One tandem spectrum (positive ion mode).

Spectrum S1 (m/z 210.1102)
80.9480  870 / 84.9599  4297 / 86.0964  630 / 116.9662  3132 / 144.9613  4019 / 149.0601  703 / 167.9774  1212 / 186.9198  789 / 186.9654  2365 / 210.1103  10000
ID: Ion formula C9H17NNaO3+; adduct and structure open. Another ion of the same compound would help confirm this. Some main peaks are unassigned, so the spectrum may be mixed. Elutes at 153 s.

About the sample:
Instrument: Q Exactive
Sample: run type: blank
Dataset: SEED - Fpr1
Accession: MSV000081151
